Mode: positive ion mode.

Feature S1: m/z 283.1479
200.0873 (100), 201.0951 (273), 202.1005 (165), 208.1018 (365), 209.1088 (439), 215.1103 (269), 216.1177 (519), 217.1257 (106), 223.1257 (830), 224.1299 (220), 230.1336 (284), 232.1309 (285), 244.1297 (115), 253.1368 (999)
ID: Neutral losses: CH2O to 253.1368, C2H4O2 to 223.1257. Candidate ion formulas, none certain: C14H23N2O2S+ 0.14. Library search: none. RT 11.2 min.

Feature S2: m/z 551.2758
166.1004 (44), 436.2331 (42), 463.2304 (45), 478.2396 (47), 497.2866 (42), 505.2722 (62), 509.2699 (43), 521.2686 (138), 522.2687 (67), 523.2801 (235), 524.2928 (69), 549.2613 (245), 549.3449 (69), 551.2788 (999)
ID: Neutral losses: CO to 523.2801, CH2O to 521.2686, C2H2O to 509.2699, CH2O2 to 505.2722. Candidate ion formulas, none certain: C31H39N2O7+ 0.18. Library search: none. RT 11.6 min.

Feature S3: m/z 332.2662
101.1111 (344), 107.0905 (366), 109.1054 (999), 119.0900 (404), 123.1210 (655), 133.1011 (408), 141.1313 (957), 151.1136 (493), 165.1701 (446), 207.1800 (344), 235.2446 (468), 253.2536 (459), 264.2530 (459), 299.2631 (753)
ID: Low-mass fragments fit 151.1136 C10H15O+. Formula: undetermined. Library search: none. RT 12.4 min.

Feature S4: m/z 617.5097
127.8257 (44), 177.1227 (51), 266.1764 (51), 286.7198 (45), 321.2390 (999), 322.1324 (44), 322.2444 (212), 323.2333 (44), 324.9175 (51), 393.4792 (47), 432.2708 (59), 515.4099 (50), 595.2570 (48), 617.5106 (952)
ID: Ion C37H70NaO5+, likely [M+Na]+ of C37H70O5; structure open. A better scan would help confirm this. RT 15.7 min.
Assigned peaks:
- m/z 617.5106 C37H70NaO5+ (precursor)
- m/z 515.4099 C31H56NaO4+

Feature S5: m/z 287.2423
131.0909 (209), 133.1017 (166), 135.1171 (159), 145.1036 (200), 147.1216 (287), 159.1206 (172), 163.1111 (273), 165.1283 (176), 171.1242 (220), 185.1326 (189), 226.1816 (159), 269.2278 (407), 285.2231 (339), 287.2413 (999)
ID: Formula: undetermined. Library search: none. RT 11.5 min.

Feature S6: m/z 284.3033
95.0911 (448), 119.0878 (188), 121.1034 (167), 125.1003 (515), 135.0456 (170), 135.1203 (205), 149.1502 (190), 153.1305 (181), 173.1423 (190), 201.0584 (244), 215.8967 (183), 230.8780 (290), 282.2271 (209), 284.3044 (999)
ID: Formula: undetermined. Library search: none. RT 12.6 min.

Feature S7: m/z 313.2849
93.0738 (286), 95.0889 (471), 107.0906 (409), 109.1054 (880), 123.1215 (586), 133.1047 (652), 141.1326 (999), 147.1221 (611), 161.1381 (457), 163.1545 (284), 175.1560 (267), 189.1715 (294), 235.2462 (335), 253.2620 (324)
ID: Neutral losses: C2H4O2 to 253.2620. Formula: undetermined. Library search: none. RT 12.3 min.

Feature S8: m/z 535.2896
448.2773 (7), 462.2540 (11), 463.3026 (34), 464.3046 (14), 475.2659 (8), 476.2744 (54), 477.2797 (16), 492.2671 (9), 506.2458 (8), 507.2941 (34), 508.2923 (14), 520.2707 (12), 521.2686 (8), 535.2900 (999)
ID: Neutral losses: CO to 507.2941, C2H4O2 to 475.2659. Formula: undetermined. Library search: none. RT 12.3 min.

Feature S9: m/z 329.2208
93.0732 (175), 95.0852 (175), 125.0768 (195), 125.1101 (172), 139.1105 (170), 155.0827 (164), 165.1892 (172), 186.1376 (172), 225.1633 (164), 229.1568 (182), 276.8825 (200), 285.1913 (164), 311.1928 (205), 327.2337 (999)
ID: Formula: undetermined. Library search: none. RT 11.5 min.

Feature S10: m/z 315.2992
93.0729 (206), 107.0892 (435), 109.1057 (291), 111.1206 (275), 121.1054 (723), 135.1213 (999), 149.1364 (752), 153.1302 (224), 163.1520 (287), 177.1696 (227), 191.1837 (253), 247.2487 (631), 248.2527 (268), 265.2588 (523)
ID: Formula: undetermined. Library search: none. RT 12.0 min.

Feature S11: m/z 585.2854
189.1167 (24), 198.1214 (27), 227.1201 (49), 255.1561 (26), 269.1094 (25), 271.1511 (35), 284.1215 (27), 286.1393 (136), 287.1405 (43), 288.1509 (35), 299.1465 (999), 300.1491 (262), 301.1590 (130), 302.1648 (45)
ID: Tentative composition C29H45O12+. Another ion of the same compound would help confirm this. RT 13.2 min.
Assigned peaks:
- m/z 301.1590 C22H21O+

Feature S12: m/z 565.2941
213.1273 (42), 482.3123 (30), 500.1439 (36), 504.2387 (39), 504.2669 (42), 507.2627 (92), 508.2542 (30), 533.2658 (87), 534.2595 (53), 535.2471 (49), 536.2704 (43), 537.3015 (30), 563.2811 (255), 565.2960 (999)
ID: Neutral losses: CO to 537.3015, CH4O to 533.2658. Formula: undetermined. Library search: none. RT 11.8 min.

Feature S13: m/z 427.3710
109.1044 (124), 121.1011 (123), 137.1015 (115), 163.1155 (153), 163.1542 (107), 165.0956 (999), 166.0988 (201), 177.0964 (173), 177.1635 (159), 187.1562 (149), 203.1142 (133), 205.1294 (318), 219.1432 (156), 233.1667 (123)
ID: Low-mass fragments fit 163.1542 C6H19N4O+. Formula: undetermined. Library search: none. RT 12.1 min.

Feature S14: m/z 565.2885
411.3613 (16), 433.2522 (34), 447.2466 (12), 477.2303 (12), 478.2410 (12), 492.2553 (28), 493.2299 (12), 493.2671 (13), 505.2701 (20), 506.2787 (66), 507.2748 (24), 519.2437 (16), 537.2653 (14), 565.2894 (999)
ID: Neutral losses: C2H6O to 519.2437, C2H4O2 to 505.2701. Formula: undetermined. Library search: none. RT 11.2 min.

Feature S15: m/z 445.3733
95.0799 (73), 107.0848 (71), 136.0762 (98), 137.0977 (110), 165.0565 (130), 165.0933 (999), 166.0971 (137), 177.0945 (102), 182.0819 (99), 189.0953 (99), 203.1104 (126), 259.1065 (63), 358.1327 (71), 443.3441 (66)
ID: Low-mass fragments fit 137.0977 C9H13O+. Formula: undetermined. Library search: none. RT 11.3 min.

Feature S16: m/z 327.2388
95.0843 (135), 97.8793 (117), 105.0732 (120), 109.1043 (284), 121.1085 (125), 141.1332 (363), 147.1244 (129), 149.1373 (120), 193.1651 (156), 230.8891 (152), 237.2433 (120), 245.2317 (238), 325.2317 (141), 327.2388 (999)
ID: Low-mass fragments fit 147.1244 C5H15N4O+. Formula: undetermined. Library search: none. RT 12.4 min.

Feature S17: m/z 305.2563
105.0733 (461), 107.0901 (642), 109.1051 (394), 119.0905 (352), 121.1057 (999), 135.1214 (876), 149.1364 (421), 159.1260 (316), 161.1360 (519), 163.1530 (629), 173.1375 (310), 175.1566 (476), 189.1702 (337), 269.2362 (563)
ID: Neutral losses: 2 H2O to 269.2362. Formula: undetermined. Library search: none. RT 11.9 min.

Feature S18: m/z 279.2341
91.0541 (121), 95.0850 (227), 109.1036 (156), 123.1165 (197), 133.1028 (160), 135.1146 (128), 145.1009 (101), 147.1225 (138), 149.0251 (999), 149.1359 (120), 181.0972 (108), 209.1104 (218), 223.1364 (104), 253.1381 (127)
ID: The ion is C18H31O2+. A better scan would help confirm this. Some main peaks are unassigned, so the spectrum may be mixed. RT 11.2 min.

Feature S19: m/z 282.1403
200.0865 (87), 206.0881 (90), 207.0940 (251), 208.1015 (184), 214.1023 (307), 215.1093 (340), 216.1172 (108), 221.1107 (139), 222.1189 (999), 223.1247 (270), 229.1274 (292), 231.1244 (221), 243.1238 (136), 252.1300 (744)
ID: Neutral losses: CH2O to 252.1300, C2H4O2 to 222.1189. Formula: undetermined. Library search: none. RT 11.5 min.

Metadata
Source: Homo sapiens
Instrument: maXis
Study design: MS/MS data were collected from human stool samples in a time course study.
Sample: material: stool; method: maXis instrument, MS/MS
Dataset: Human Stool Study from Human Stool
